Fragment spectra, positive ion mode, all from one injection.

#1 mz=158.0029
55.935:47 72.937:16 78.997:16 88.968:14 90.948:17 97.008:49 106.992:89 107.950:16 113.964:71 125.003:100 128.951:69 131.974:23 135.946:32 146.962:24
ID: Reads as inorganic or metal-containing ion. A better scan would help confirm this. Estimated probability 0.78. RT 1.9 min.

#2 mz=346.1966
70.065:43[C4H8N+] 72.081:100[C4H10N+] 84.081:35[C5H10N+] 86.096:88[C5H12N+] 120.081:15[C8H10N+] 129.103:29[C6H13N2O+] 130.065:23[C9H8N+] 132.102:17[C6H14NO2+] 136.062:15 201.124:48[C9H17N2O3+] 215.103:13[C9H15N2O4+] 247.129:76[C10H19N2O5+] 248.132:13 284.103:48
ID: Best ion formula, uncertain: C15H28N3O6+. Estimated probability 0.53. RT 1.9 min.
Possible structures for C15H27N3O6 [M+H]+ (probability): 15% Val-Asp-Ile, CCC(C)C(NC(=O)C(CC(=O)O)NC(=O)C(N)C(C)C)C(=O)O; 9% Val-Asp-Leu, CC(C)CC(NC(=O)C(CC(=O)O)NC(=O)C(N)C(C)C)C(=O)O; 6% Leu-Asp-Val, CC(C)CC(N)C(=O)NC(CC(=O)O)C(=O)NC(C(=O)O)C(C)C; 4% Val-Ile-Asp, CCC(C)C(NC(=O)C(N)C(C)C)C(=O)NC(CC(=O)O)C(=O)O; 66% not listed

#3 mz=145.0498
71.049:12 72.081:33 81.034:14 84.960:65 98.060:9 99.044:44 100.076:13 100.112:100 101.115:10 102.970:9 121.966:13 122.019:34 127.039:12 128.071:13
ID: Ion formula C6H9O4+; adduct and structure open. Some main peaks are unassigned, so the spectrum may be mixed. RT 1.9 min.

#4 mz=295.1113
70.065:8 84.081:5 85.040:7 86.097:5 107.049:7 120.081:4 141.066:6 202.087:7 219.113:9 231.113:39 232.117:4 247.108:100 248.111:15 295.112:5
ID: Neutral losses: CH4S to 247.108. Formula candidates: C14H19N2O3S+ 0.76. Top candidate: [M+H]+ of C14H18N2O3S. Under C14H19N2O3S+: assigned ions: 247.108 C13H15N2O3+, 231.113 C13H15N2O2+, 219.113 C12H15N2O2+, 202.087 C12H12NO2+, 141.066 C6H9N2O2+, 120.081 C8H10N+, 107.049 C7H7O+, 86.097 C5H12N+, 85.040 C3H5N2O+, 84.081 C5H10N+, 70.065 C4H8N+. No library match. RT 1.9 min.

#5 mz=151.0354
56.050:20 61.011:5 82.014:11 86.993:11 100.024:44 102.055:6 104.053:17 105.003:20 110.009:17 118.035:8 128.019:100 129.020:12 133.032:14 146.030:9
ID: Probably not a sample metabolite as such: magnesium adduct ion, MgC5H7N2O2+. A better scan would help confirm this. Estimated probability 0.77. RT 2.0 min.

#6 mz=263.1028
72.081:11[C4H10N+] 91.054:36[C7H7+] 120.081:9[C8H10N+] 130.065:25[C9H8N+] 147.092:4[C9H11N2+] 157.076:14[C10H9N2+] 158.060:6[C10H8NO+] 175.087:53[C10H11N2O+] 176.090:6 203.082:71[C11H11N2O2+] 204.085:10 245.092:100[C13H13N2O3+] 246.095:17 263.102:7[precursor]
ID: Tentatively O=C(O)CC1NC(=O)C(Cc2ccccc2)NC1=O or a related isomer (C13H14N2O4, [M+H]+). Likely class: Carboxylic acids and derivatives. Estimated probability 0.64. RT 2.0 min.
Possible structures for C13H14N2O4 [M+H]+ (probability): 64% O=C(O)CC1NC(=O)C(Cc2ccccc2)NC1=O; 36% not listed

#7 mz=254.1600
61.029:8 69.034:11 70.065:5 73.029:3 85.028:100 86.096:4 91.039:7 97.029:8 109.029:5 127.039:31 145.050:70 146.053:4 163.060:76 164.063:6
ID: Likely formula C10H20O6 ([M+NH4]+, ion C10H24NO6+). Some main peaks are unassigned, so the spectrum may be mixed. RT 2.0 min.

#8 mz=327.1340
70.065:34[C4H8N+] 72.081:8[C4H10N+] 84.081:11[C5H10N+] 86.096:17[C5H12N+] 107.049:29[C7H7O+] 110.071:6 129.102:7[C6H13N2O+] 136.076:100[C8H10NO+] 137.079:7 183.149:8 221.092:11[C11H13N2O3+] 254.118:5[C16H16NO2+] 299.139:10[C17H19N2O3+] 327.133:17[precursor]
ID: [M+H]+ of C18H18N2O4; probably O=C1NC(Cc2ccc(O)cc2)C(=O)NC1Cc1ccc(O)cc1 or a near isomer. Likely class: Carboxylic acids and derivatives. Estimated probability 0.75. RT 2.0 min.
Possible structures for C18H18N2O4 [M+H]+ (probability): 75% O=C1NC(Cc2ccc(O)cc2)C(=O)NC1Cc1ccc(O)cc1; 25% not listed

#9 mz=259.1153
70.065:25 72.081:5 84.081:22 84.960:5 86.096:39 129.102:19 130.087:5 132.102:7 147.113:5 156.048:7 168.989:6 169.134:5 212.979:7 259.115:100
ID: Low-mass fragments fit 147.113 C6H15N2O2+, 130.087 C6H12NO2+, 129.102 C6H13N2O+, 86.096 C5H12N+, 84.081 C5H10N+, 72.081 C4H10N+, 70.065 C4H8N+. Formula candidates: C8H15N6O4+ 0.11. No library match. RT 2.1 min.

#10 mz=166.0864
84.960:39 102.970:8 103.054:3 107.049:1 120.081:100[C8H10N+] 120.981:3 121.084:10 131.049:3 143.997:2 149.060:1 166.086:3[precursor]
ID: Tentatively Phenylalanine, NC(Cc1ccccc1)C(=O)O (C9H11NO2, [M+H]+). Estimated probability 0.50. RT 2.1 min.
Possible structures for C9H11NO2 [M+H]+ (probability): 50% Phenylalanine, NC(Cc1ccccc1)C(=O)O; 50% not listed

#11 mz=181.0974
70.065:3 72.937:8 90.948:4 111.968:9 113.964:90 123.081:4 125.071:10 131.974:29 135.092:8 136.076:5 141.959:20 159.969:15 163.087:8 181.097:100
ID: Ion formula C9H13N2O2+; adduct and structure open. May be an in-source fragment. Some main peaks are unassigned, so the spectrum may be mixed. RT 2.2 min.

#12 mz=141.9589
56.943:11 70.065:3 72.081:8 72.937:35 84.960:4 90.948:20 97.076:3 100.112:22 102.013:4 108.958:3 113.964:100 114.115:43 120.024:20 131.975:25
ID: Reads as inorganic or metal-containing ion. Estimated probability 0.80. RT 2.2 min.

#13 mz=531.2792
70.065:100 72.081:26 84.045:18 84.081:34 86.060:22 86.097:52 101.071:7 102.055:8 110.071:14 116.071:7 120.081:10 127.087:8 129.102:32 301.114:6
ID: Low-mass fragments fit 129.102 C6H13N2O+, 127.087 C6H11N2O+, 120.081 C8H10N+, 116.071 C5H10NO2+, 110.071 C5H8N3+, 102.055 C4H8NO2+, 101.071 C4H9N2O+, 86.097 C5H12N+, 86.060 C4H8NO+, 84.081 C5H10N+, 84.045 C4H6NO+, 72.081 C4H10N+, 70.065 C4H8N+. No confident formula. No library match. RT 2.3 min.

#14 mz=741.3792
70.065:100[C4H8N+] 72.081:16[C4H10N+] 84.045:7[C4H6NO+] 84.081:12[C5H10N+] 86.060:31[C4H8NO+] 86.097:21[C5H12N+] 102.055:7[C4H8NO2+] 127.087:13[C6H11N2O+] 129.102:11[C6H13N2O+] 143.082:8[C6H11N2O2+] 155.082:9[C7H11N2O2+] 171.077:27[C7H11N2O3+] 183.150:17[C10H19N2O+] 286.176:13
ID: Best ion formula, uncertain: C32H53N8O12+. Another ion of the same compound would help confirm this. Estimated probability 0.51. RT 2.4 min.

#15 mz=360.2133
70.065:69[C4H8N+] 72.081:17[C4H10N+] 84.081:17[C5H10N+] 86.096:100[C5H12N+] 116.071:11[C5H10NO2+] 120.081:15[C8H10N+] 129.102:15[C6H13N2O+] 132.102:14[C6H14NO2+] 183.113:10[C9H15N2O2+] 201.124:23[C9H17N2O3+] 217.134:26[C13H17N2O+] 229.118:14[C10H17N2O4+] 245.129:8[C14H17N2O2+] 247.129:27[C10H19N2O5+]
ID: Tentatively Leu-Asp-Ile, CCC(C)C(NC(=O)C(CC(=O)O)NC(=O)C(N)CC(C)C)C(=O)O or a related isomer (C16H29N3O6, [M+H]+). Estimated probability 0.51. RT 2.4 min.
Possible structures for C16H29N3O6 [M+H]+ (probability): 11% Ile-Asp-Ile, CCC(C)C(N)C(=O)NC(CC(=O)O)C(=O)NC(C(=O)O)C(C)CC; 8% Leu-Asp-Leu, CC(C)CC(N)C(=O)NC(CC(=O)O)C(=O)NC(CC(C)C)C(=O)O; 7% Leu-Asp-Ile, CCC(C)C(NC(=O)C(CC(=O)O)NC(=O)C(N)CC(C)C)C(=O)O; 6% Ile-Asp-Leu, CCC(C)C(N)C(=O)NC(CC(=O)O)C(=O)NC(CC(C)C)C(=O)O; 68% not listed

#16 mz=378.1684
70.065:99[C4H8N+] 72.081:43[C4H10N+] 84.081:39[C5H10N+] 86.097:100[C5H12N+] 116.071:16[C5H10NO2+] 120.081:30[C8H10N+] 129.103:27[C6H13N2O+] 136.076:40[C8H10NO+] 150.058:17[C5H12NO2S+] 166.087:13[C9H12NO2+] 185.092:28[C8H13N2O3+] 197.092:19[C9H13N2O3+] 201.124:54[C9H17N2O3+] 281.113:17[C13H17N2O5+]
ID: Likely formula C15H27N3O6S ([M+H]+, ion C15H28N3O6S+). Estimated probability 0.95. RT 2.4 min.
Possible structures for C15H27N3O6S [M+H]+ (probability): 7% Ile-Asp-Met, CCC(C)C(N)C(=O)NC(CC(=O)O)C(=O)NC(CCSC)C(=O)O; 4% Leu-Asp-Met, CSCCC(NC(=O)C(CC(=O)O)NC(=O)C(N)CC(C)C)C(=O)O; 89% not listed

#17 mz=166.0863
84.960:55 102.970:9 103.054:3 107.049:3 120.081:100[C8H10N+] 120.981:3 121.084:9 125.986:2 131.049:3 143.997:3 166.086:4[precursor]
ID: Tentatively Phenylalanine, NC(Cc1ccccc1)C(=O)O (C9H11NO2, [M+H]+). Estimated probability 0.50. RT 2.5 min.
Possible structures for C9H11NO2 [M+H]+ (probability): 50% Phenylalanine, NC(Cc1ccccc1)C(=O)O; 50% not listed

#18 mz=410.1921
70.065:23[C4H8N+] 84.081:11[C5H10N+] 86.097:31[C5H12N+] 91.889:7 129.102:12[C6H13N2O+] 132.102:9[C6H14NO2+] 136.076:76[C8H10NO+] 146.060:8[C9H8NO+] 205.098:9[C11H13N2O2+] 234.076:7[C12H12NO4+] 251.103:100[C12H15N2O4+] 252.106:12 261.087:7[C13H13N2O4+] 279.097:11[C13H15N2O5+]
ID: Tentatively Asp-Tyr-Ile, CCC(C)C(NC(=O)C(Cc1ccc(O)cc1)NC(=O)C(N)CC(=O)O)C(=O)O or a related isomer (C19H27N3O7, [M+H]+). Likely class: Polypeptides. Estimated probability 0.52. RT 2.5 min.
Possible structures for C19H27N3O7 [M+H]+ (probability): 27% Asp-Tyr-Leu, CC(C)CC(NC(=O)C(Cc1ccc(O)cc1)NC(=O)C(N)CC(=O)O)C(=O)O; 17% Asp-Tyr-Ile, CCC(C)C(NC(=O)C(Cc1ccc(O)cc1)NC(=O)C(N)CC(=O)O)C(=O)O; 56% not listed

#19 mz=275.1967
70.065:6[C4H8N+] 72.081:8[C4H10N+] 84.044:9[C4H6NO+] 86.096:100[C5H12N+] 87.100:5 107.049:5[C7H7O+] 120.081:30[C8H10N+] 136.076:14[C8H10NO+] 144.102:21[C7H14NO2+] 166.086:16 172.097:9[C8H14NO3+] 190.108:8[C8H16NO4+] 231.113:10 275.196:20[precursor]
ID: Likely formula C13H26N2O4 ([M+H]+, ion C13H27N2O4+). Estimated probability 0.70. RT 2.5 min.

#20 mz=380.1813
70.065:10[C4H8N+] 72.081:50[C4H10N+] 84.081:6[C5H10N+] 86.096:15[C5H12N+] 91.888:6 120.081:23[C8H10N+] 128.071:3 129.102:6[C6H13N2O+] 141.102:10[C7H13N2O+] 166.086:19[C9H12NO2+] 170.081:6[C8H12NO3+] 187.108:100[C8H15N2O3+] 188.112:8 215.103:12[C9H15N2O4+]
ID: Tentatively Asp-Val-Phe, CC(C)C(NC(=O)C(N)CC(=O)O)C(=O)NC(Cc1ccccc1)C(=O)O or a related isomer (C18H25N3O6, [M+H]+). Likely class: Polypeptides. Estimated probability 0.65. RT 2.6 min.
Possible structures for C18H25N3O6 [M+H]+ (probability): 65% Asp-Val-Phe, CC(C)C(NC(=O)C(N)CC(=O)O)C(=O)NC(Cc1ccccc1)C(=O)O; 35% not listed

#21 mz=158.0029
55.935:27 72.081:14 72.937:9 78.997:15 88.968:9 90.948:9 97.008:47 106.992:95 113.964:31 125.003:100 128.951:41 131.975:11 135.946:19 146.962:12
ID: No confident formula. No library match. RT 2.6 min.

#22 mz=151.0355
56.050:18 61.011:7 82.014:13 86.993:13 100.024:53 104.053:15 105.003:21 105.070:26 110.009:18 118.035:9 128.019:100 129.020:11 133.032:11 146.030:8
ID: Probably not a sample metabolite as such: magnesium adduct ion, MgC5H7N2O2+. Estimated probability 0.79. RT 2.6 min.

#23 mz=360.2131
70.065:3 74.024:2 86.096:74[C5H12N+] 87.100:4 132.102:8[C6H14NO2+] 138.092:2 155.118:7[C8H15N2O+] 183.113:4[C9H15N2O2+] 184.097:6[C9H14NO3+] 201.124:100[C9H17N2O3+] 202.127:10 229.118:15[C10H17N2O4+] 230.122:1 245.185:1
ID: Tentatively Asp-Ile-Ile, CCC(C)C(NC(=O)C(NC(=O)C(N)CC(=O)O)C(C)CC)C(=O)O or a related isomer (C16H29N3O6, [M+H]+). Estimated probability 0.51. RT 2.7 min.

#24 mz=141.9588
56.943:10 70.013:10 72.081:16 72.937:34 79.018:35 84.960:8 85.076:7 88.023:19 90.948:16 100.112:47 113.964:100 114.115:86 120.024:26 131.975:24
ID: Reads as inorganic or metal-containing ion. A better scan would help confirm this. Estimated probability 0.78. RT 2.8 min.

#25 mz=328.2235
70.065:15[C4H8N+] 72.081:21[C4H10N+] 84.081:16[C5H10N+] 86.097:100[C5H12N+] 112.112:26[C7H14N+] 127.087:14[C6H11N2O+] 132.102:29[C6H14NO2+] 169.097:15[C8H13N2O2+] 169.134:76[C9H17N2O+] 183.063:12 197.092:21[C9H13N2O3+] 197.129:50[C10H17N2O2+] 215.139:91[C10H19N2O3+] 216.143:11
ID: Likely formula C16H29N3O4 ([M+H]+, ion C16H30N3O4+). Likely class: Carboxylic acids and derivatives. Estimated probability 0.82. RT 2.8 min.

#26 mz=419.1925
70.065:21[C4H8N+] 72.081:23[C4H10N+] 84.081:15[C5H10N+] 86.097:33[C5H12N+] 120.081:100[C8H10N+] 121.084:10 127.087:22[C6H11N2O+] 166.086:78[C9H12NO2+] 177.103:18[C10H13N2O+] 197.092:83[C9H13N2O3+] 198.096:10 223.107:31[C11H15N2O3+] 232.092:26[C8H14N3O5+] 254.114:15[C11H16N3O4+]
ID: Likely formula C20H26N4O6 ([M+H]+, ion C20H27N4O6+). A better scan would help confirm this. Estimated probability 0.88. RT 2.8 min.

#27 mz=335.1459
70.065:7[C4H8N+] 84.081:59[C5H10N+] 86.097:14[C5H12N+] 91.890:13 101.042:16[C5H9S+] 120.081:25[C8H10N+] 123.081:8[C8H11O+] 130.087:13[C6H12NO2+] 161.045:28[C7H13S2+] 176.107:36[C11H14NO+] 189.041:100[C8H13OS2+] 190.044:9 272.114:38[C13H22NOS2+] 335.146:68[precursor]
ID: Tentatively Lipoyllysine, NC(CCCCNC(=O)CCCCC1CCSS1)C(=O)O (C14H26N2O3S2, [M+H]+). Estimated probability 0.68. RT 2.8 min.
Possible structures for C14H26N2O3S2 [M+H]+ (probability): 68% Lipoyllysine, NC(CCCCNC(=O)CCCCC1CCSS1)C(=O)O; 4% 6-amino-2-[5-(dithiolan-3-yl)pentanoylamino]hexanoic acid, NCCCCC(NC(=O)CCCCC1CCSS1)C(=O)O; 28% not listed

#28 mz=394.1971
86.096:58[C5H12N+] 120.081:100[C8H10N+] 130.065:19[C9H8N+] 132.102:7[C6H14NO2+] 155.118:10[C8H15N2O+] 166.087:12[C9H12NO2+] 176.071:7[C10H10NO2+] 201.124:85[C9H17N2O3+] 202.127:12 218.081:9[C12H12NO3+] 229.119:9[C10H17N2O4+] 235.108:82[C12H15N2O3+] 236.111:11 263.103:11[C13H15N2O4+]
ID: Tentatively Leu-Phe-Asp, CC(C)CC(N)C(=O)NC(Cc1ccccc1)C(=O)NC(CC(=O)O)C(=O)O or a related isomer (C19H27N3O6, [M+H]+). Estimated probability 0.51. RT 2.9 min.

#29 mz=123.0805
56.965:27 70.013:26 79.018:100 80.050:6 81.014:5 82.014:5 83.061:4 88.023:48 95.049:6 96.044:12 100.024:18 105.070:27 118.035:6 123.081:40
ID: Likely formula C8H10O ([M+H]+, ion C8H11O+). RT 2.9 min.

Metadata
Organism or sample type: Clostridium sordelli
Mass spectrometer: Q Exactive
Preparation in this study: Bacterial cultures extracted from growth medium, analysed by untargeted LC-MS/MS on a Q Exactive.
Time: 72 h
Treatment: no bile acids (control)
Strain: G001950115 | Paraclostridium sordellii A032
Material: bacterial culture
Data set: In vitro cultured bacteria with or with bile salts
Tags: Bile acids, Mono-culture
MassIVE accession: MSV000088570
